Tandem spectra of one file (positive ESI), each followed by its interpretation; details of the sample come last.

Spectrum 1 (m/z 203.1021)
70.0659 -> I=1.000 <C4H8N+ (C4H7NO4 lost)>
86.0606 -> I=0.109 <C4H8NO+ (C4H7NO3 lost)>
116.0707 -> I=0.101 <C5H10NO2+ (C3H5NO2 lost)>
130.0504 -> I=0.069 <C5H8NO3+ (C3H7NO lost)>
132.0654 -> I=0.805 <C5H10NO3+ (C3H5NO lost)>
203.1024 -> I=0.406 <C8H15N2O4+ (precursor)>
Best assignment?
Ion C8H15N2O4+, likely [M+H]+ of C8H14N2O4; structure open. Likely class: Carboxylic acids and derivatives. It comes off at 110 s.
Ranked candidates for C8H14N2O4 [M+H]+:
  ethylcarbamoyl (2R)-pyrrolidine-2-carboperoxoate, CCNC(=O)OOC(=O)C1CCCN1: 12%
  something else: 88%

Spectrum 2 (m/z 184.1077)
67.0550 -> I=0.111 <C5H7+ (C3H7N3O2 lost)>
84.0816 -> I=0.153 <C5H10N+ (C3H4N2O2 lost)>
104.1073 -> I=1.000
110.0603 -> I=0.312 <C6H8NO+ (C2H6N2O lost)>
120.0444 -> I=0.110 <C7H6NO+ (CH8N2O lost)>
122.0602 -> I=0.190 <C7H8NO+ (CH6N2O lost)>
138.0547 -> I=0.428 <C7H8NO2+ (CH6N2 lost)>
140.0704 -> I=0.491 <C7H10NO2+ (CH4N2 lost)>
141.0656 -> I=0.208 <C6H9N2O2+ (C2H5N lost)>
166.0497 -> I=0.213
What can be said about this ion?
Ion C8H14N3O2+, likely [M+H]+ of C8H13N3O2; structure open. It comes off at 115 s.

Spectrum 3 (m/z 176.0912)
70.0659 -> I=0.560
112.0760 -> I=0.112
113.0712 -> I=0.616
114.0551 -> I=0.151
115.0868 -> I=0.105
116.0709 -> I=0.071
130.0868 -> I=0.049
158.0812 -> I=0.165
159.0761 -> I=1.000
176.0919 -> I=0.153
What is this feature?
Ion C7H14NO4+, likely [M+H]+ of C7H13NO4; structure open. Some main peaks are unassigned, so the spectrum may be mixed. It comes off at 123 s.

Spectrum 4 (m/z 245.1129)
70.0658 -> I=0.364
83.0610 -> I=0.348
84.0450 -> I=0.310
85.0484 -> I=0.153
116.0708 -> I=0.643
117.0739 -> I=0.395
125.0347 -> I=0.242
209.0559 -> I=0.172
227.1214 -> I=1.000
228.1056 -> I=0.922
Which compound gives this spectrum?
Tentative composition C10H17N2O5+. Another ion of the same compound would help confirm this. Some main peaks are unassigned, so the spectrum may be mixed. It comes off at 126 s.

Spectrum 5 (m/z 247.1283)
55.0552 -> I=0.058 <C4H7+ (C6H12N2O5 lost)>
72.0815 -> I=1.000 <C4H10N+ (C6H9NO5 lost)>
84.0450 -> I=0.035
84.0814 -> I=0.020
102.0552 -> I=0.032
115.0504 -> I=0.023
130.0498 -> I=0.054 <C5H8NO3+ (C5H11NO2 lost)>
148.0602 -> I=0.292 <C5H10NO4+ (C5H9NO lost)>
247.1284 -> I=0.151 <C10H19N2O5+ (precursor)>
Best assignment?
[M+H]+ of C10H18N2O5; probably Val-Glu, CC(C)C(N)C(=O)NC(CCC(=O)O)C(=O)O or a near isomer. Likely class: Carboxylic acids and derivatives. It comes off at 127 s.
Ranked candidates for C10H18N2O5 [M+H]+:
  Val-Glu, CC(C)C(N)C(=O)NC(CCC(=O)O)C(=O)O: 83%
  something else: 17%

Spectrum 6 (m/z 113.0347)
70.0294 -> I=0.209 <C3H4NO+ (HNCO lost)>
95.0244 -> I=0.020 <C4H3N2O+ (H2O lost)>
96.0084 -> I=0.134 <C4H2NO2+ (NH3 lost)>
113.0346 -> I=1.000 <C4H5N2O2+ (precursor)>
Which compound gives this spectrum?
Likely Uracil, O=c1cc[nH]c(=O)[nH]1 (C4H4N2O2, [M+H]+). Likely class: Diazines. It comes off at 130 s.
Ranked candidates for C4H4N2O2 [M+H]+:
  Uracil, O=c1cc[nH]c(=O)[nH]1: 80%
  something else: 20%

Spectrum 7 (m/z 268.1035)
67.0970 -> I=0.034
86.0970 -> I=0.107
88.9763 -> I=0.038
92.0097 -> I=0.032
132.1019 -> I=0.057
136.0616 -> I=1.000 <C5H6N5+ protonated adenine>
137.0456 -> I=0.521 <C5H5N4O+ (C5H9NO3 lost)>
152.0566 -> I=0.121 <C5H6N5O+ (C5H8O3 lost)>
190.8368 -> I=0.034
268.1037 -> I=0.149 <C10H14N5O4+ (precursor)>
What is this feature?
Likely Adenosine, Nc1ncnc2c1ncn2C1OC(CO)C(O)C1O (C10H13N5O4, [M+H]+). Likely class: Purine nucleosides. It comes off at 142 s.
Ranked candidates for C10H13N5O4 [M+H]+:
  Adenosine, Nc1ncnc2c1ncn2C1OC(CO)C(O)C1O: 79%
  something else: 21%

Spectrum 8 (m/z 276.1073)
84.0450 -> I=0.163 <C4H6NO+ (C7H12O6 lost)>
96.0449 -> I=0.092 <C5H6NO+ (C6H12O6 lost)>
98.0604 -> I=0.069 <C5H8NO+ (C6H10O6 lost)>
109.0281 -> I=0.048 <C6H5O2+ (C5H13NO5 lost)>
126.0548 -> I=0.344 <C6H8NO2+ (C5H10O5 lost)>
138.0548 -> I=1.000 <C7H8NO2+ (C4H10O5 lost)>
144.0651 -> I=0.292 <C6H10NO3+ (C5H8O4 lost)>
168.0654 -> I=0.121 <C8H10NO3+ (C3H8O4 lost)>
186.0759 -> I=0.145 <C8H12NO4+ (C3H6O3 lost)>
276.1066 -> I=0.055 <C11H18NO7+ (precursor)>
Which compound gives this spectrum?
[M+H-H2O]+ of C11H19NO8; probably N-Acetylmuramic Acid, CC(=O)NC1C(O)OC(CO)C(O)C1OC(C)C(=O)O or a near isomer. Likely class: Organooxygen compounds. It comes off at 145 s.
Ranked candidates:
  N-Acetylmuramic Acid, CC(=O)NC1C(O)OC(CO)C(O)C1OC(C)C(=O)O as [M+H-H2O]+: 46%
  CC(O)=NC1C2OCC(O2)C(O)C1OC(C)C(=O)O as [M+H]+: 13%
  something else: 41%

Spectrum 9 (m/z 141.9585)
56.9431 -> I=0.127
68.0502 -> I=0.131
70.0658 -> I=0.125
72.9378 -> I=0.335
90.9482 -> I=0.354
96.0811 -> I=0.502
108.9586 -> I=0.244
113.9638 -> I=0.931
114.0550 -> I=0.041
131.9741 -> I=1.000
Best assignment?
Reads as inorganic or metal-containing ion. It comes off at 146 s.

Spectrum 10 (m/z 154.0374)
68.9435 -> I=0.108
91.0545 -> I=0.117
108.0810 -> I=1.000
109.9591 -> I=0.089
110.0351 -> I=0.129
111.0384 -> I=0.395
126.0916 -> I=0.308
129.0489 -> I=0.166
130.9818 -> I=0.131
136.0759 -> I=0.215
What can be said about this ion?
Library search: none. No confident formula. Fragments with one fitting formula: 110.0351 C4H4N3O+, 91.0545 C7H7+. It comes off at 148 s.

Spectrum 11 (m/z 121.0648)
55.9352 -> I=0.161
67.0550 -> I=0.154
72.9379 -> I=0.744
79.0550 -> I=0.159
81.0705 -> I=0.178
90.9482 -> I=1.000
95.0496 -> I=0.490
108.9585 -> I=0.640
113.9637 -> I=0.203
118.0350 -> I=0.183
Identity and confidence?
The ion is C8H9O+. A better scan would help confirm this. Some main peaks are unassigned, so the spectrum may be mixed. It comes off at 148 s.

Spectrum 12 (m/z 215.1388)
55.0551 -> I=0.037
70.0659 -> I=0.150 <C4H8N+ (C6H11NO3 lost)>
72.0815 -> I=0.577 <C4H10N+ (C6H9NO3 lost)>
95.0859 -> I=0.023
116.0707 -> I=1.000 <C5H10NO2+ (C5H9NO lost)>
215.1393 -> I=0.163 <C10H19N2O3+ (precursor)>
Identity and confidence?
[M+H]+ of C10H18N2O3; probably Valylproline, CC(C)C(N)C(=O)N1CCCC1C(=O)O or a near isomer. It comes off at 150 s.
Ranked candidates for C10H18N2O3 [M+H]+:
  Valylproline, CC(C)C(N)C(=O)N1CCCC1C(=O)O: 77%
  something else: 23%

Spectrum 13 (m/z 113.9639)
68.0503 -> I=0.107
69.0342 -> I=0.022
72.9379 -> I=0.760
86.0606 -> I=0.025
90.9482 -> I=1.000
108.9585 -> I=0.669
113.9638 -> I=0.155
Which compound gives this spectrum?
Reads as iron adduct ion (FeC2H4NO+). It comes off at 152 s.

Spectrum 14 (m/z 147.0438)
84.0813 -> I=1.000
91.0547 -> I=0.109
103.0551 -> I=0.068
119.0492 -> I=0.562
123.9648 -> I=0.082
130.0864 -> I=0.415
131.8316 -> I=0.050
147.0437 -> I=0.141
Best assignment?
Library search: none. No confident formula. Losses from the precursor: CO to 119.0492. Fragments with one fitting formula: 91.0547 C7H7+, 84.0813 C5H10N+. Possible markers: 84.0813 (lysine or pipecolate immonium). It comes off at 153 s.

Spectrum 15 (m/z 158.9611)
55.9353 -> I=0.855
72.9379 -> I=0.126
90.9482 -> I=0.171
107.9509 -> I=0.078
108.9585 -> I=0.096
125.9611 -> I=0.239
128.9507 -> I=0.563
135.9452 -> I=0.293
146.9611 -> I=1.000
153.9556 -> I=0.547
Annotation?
Reads as inorganic or metal-containing ion. It comes off at 153 s.

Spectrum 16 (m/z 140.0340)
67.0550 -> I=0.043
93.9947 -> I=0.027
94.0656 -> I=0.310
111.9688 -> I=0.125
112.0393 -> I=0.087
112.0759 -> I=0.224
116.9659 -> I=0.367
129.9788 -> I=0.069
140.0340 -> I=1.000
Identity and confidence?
Tentative composition C6H6NO3+. This spectrum alone may not be enough to confirm it. It comes off at 153 s.

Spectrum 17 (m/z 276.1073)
72.0813 -> I=0.072 <C4H10N+>
84.0450 -> I=0.079 <C4H6NO+ (C7H12O6 lost)>
96.0446 -> I=0.096 <C5H6NO+ (C6H12O6 lost)>
98.0604 -> I=0.047 <C5H8NO+ (C6H10O6 lost)>
126.0550 -> I=0.270 <C6H8NO2+ (C5H10O5 lost)>
138.0547 -> I=1.000 <C7H8NO2+ (C4H10O5 lost)>
144.0651 -> I=0.226 <C6H10NO3+ (C5H8O4 lost)>
168.0647 -> I=0.161
186.0755 -> I=0.117
276.1071 -> I=0.066 <C11H18NO7+ (precursor)>
Which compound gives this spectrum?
[M+H-H2O]+ of C11H19NO8; probably N-Acetylmuramic Acid, CC(=O)NC1C(O)OC(CO)C(O)C1OC(C)C(=O)O or a near isomer. Likely class: Organooxygen compounds. It comes off at 156 s.
Ranked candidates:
  N-Acetylmuramic Acid, CC(=O)NC1C(O)OC(CO)C(O)C1OC(C)C(=O)O as [M+H-H2O]+: 46%
  CC(O)=NC1C2OCC(O2)C(O)C1OC(C)C(=O)O as [M+H]+: 13%
  something else: 41%

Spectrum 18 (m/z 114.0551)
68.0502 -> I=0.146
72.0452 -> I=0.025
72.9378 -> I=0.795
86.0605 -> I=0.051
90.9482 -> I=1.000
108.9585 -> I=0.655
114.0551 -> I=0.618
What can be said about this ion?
Tentative composition C5H8NO2+. A better scan would help confirm this. Some main peaks are unassigned, so the spectrum may be mixed. It comes off at 158 s.

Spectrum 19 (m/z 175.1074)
72.0815 -> I=1.000 <C4H10N+ (C3H5NO3 lost)>
90.9015 -> I=0.031
114.0552 -> I=0.042 <C5H8NO2+ (C2H7NO lost)>
118.0864 -> I=0.719 <C5H12NO2+ (C2H3NO lost)>
129.1022 -> I=0.792 <C6H13N2O+ (CH2O2 lost)>
143.0414 -> I=0.033
175.1071 -> I=0.058 <C7H15N2O3+ (precursor)>
Which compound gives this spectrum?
[M+H]+ of C7H14N2O3; probably Gly-Val, CC(C)C(NC(=O)CN)C(=O)O or a near isomer. Likely class: Carboxylic acids and derivatives. It comes off at 159 s.
Ranked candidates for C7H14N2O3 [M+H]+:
  Gly-Val, CC(C)C(NC(=O)CN)C(=O)O: 80%
  something else: 20%

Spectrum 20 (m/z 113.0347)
67.0549 -> I=0.044
70.0295 -> I=0.227 <C3H4NO+ (HNCO lost)>
71.0498 -> I=0.039
71.9299 -> I=0.042
71.9408 -> I=0.034
95.0244 -> I=0.027 <C4H3N2O+ (H2O lost)>
95.0496 -> I=0.027
96.0084 -> I=0.119 <C4H2NO2+ (NH3 lost)>
96.0812 -> I=0.054
113.0347 -> I=1.000 <C4H5N2O2+ (precursor)>
Best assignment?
Tentatively Uracil, O=c1cc[nH]c(=O)[nH]1 (C4H4N2O2, [M+H]+). It comes off at 164 s.
Ranked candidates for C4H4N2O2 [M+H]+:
  Uracil, O=c1cc[nH]c(=O)[nH]1: 61%
  something else: 39%

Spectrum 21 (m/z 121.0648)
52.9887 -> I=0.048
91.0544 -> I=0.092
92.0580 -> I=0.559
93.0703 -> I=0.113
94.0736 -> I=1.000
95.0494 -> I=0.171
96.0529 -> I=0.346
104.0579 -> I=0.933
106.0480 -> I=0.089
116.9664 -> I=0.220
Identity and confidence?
The ion is C8H9O+. Some main peaks are unassigned, so the spectrum may be mixed. It comes off at 165 s.

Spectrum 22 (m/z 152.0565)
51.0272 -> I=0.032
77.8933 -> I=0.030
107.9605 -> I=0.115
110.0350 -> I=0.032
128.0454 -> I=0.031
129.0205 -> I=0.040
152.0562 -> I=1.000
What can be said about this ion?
The ion is C5H6N5O+. It comes off at 168 s.

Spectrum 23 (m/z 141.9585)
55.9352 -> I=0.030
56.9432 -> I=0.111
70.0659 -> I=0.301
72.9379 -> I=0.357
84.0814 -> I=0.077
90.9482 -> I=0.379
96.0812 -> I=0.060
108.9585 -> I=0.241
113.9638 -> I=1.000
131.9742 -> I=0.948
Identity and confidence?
Reads as inorganic or metal-containing ion. It comes off at 168 s.

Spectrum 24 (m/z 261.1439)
56.9656 -> I=0.033
58.0400 -> I=0.035
86.0970 -> I=1.000 <C5H12N+ (C6H9NO5 lost)>
92.0148 -> I=0.062
148.0604 -> I=0.117 <C5H10NO4+ (C6H11NO lost)>
174.9912 -> I=0.096
193.0024 -> I=0.298
261.1449 -> I=0.109 <C11H21N2O5+ (precursor)>
Identity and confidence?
Tentatively Leu-Glu, CC(C)CC(N)C(=O)NC(CCC(=O)O)C(=O)O or a related isomer (C11H20N2O5, [M+H]+). Likely class: Carboxylic acids and derivatives. It comes off at 169 s.
Ranked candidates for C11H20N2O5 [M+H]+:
  Isoleucylglutamate, CCC(C)C(N)C(=O)NC(CCC(=O)O)C(=O)O: 16%
  Leu-Glu, CC(C)CC(N)C(=O)NC(CCC(=O)O)C(=O)O: 9%
  something else: 75%

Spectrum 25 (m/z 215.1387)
55.0551 -> I=0.039
70.0659 -> I=0.222 <C4H8N+ (C6H11NO3 lost)>
72.0815 -> I=0.578 <C4H10N+ (C6H9NO3 lost)>
116.0707 -> I=1.000 <C5H10NO2+ (C5H9NO lost)>
215.1386 -> I=0.249 <C10H19N2O3+ (precursor)>
Which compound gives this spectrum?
[M+H]+ of C10H18N2O3; probably Valylproline, CC(C)C(N)C(=O)N1CCCC1C(=O)O or a near isomer. Likely class: Carboxylic acids and derivatives. It comes off at 172 s.
Ranked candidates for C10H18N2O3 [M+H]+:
  Valylproline, CC(C)C(N)C(=O)N1CCCC1C(=O)O: 77%
  something else: 23%

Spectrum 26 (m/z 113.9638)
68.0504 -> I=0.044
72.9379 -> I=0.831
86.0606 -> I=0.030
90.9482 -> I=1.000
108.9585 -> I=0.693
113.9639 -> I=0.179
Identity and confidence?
Reads as iron adduct ion (FeC2H4NO+). It comes off at 174 s.

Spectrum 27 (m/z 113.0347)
57.0342 -> I=0.015 <C3H5O+ (CN2O lost)>
67.0549 -> I=0.018
70.0295 -> I=0.220 <C3H4NO+ (HNCO lost)>
70.0658 -> I=0.015
71.0498 -> I=0.020
71.9299 -> I=0.023
71.9409 -> I=0.023
96.0084 -> I=0.128 <C4H2NO2+ (NH3 lost)>
96.0813 -> I=0.021
113.0347 -> I=1.000 <C4H5N2O2+ (precursor)>
Which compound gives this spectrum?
Tentatively Uracil, O=c1cc[nH]c(=O)[nH]1 (C4H4N2O2, [M+H]+). It comes off at 174 s.
Ranked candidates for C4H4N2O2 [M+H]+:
  Uracil, O=c1cc[nH]c(=O)[nH]1: 62%
  something else: 38%

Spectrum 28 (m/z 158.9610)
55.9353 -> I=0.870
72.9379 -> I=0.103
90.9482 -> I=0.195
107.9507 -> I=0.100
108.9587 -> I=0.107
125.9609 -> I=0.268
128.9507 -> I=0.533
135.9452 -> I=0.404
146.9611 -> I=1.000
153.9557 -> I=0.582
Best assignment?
Reads as inorganic or metal-containing ion. It comes off at 175 s.

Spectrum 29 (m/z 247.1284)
70.0659 -> I=0.094 <C4H8N+ (C6H11NO5 lost)>
72.0815 -> I=0.608 <C4H10N+ (C6H9NO5 lost)>
84.0450 -> I=0.580 <C4H6NO+ (C6H13NO4 lost)>
86.0969 -> I=0.072 <C5H12N+ (C5H7NO5 lost)>
102.0553 -> I=0.221 <C4H8NO2+ (C6H11NO3 lost)>
118.0863 -> I=0.547 <C5H12NO2+ (C5H7NO3 lost)>
179.0234 -> I=0.075
183.1126 -> I=1.000 <C9H15N2O2+ (CH2O2 + H2O lost)>
211.1082 -> I=0.076 <C10H15N2O3+ (2 H2O lost)>
229.1181 -> I=0.662 <C10H17N2O4+ (H2O lost)>
Annotation?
Tentatively H-glu-val-oh, CC(C)C(NC(=O)C(N)CCC(=O)O)C(=O)O or a related isomer (C10H18N2O5, [M+H]+). Likely class: Carboxylic acids and derivatives. It comes off at 176 s.
Ranked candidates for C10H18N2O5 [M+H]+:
  H-glu-val-oh, CC(C)C(NC(=O)C(N)CCC(=O)O)C(=O)O: 66%
  gamma-glutamylvaline, CC(C)C(NC(=O)CCC(N)C(=O)O)C(=O)O: 4%
  something else: 30%

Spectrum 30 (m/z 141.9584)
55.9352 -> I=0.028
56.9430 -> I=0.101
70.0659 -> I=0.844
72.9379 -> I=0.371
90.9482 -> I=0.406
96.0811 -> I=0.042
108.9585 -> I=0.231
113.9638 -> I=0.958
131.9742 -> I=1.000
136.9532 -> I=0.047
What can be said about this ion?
Reads as inorganic or metal-containing ion. It comes off at 179 s.

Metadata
Instrument: Q Exactive
Study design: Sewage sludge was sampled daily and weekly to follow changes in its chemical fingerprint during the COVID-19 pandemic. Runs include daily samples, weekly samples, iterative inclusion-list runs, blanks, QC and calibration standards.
Material: sewage sludge
Method: iterative inclusion list acquisition
Dataset: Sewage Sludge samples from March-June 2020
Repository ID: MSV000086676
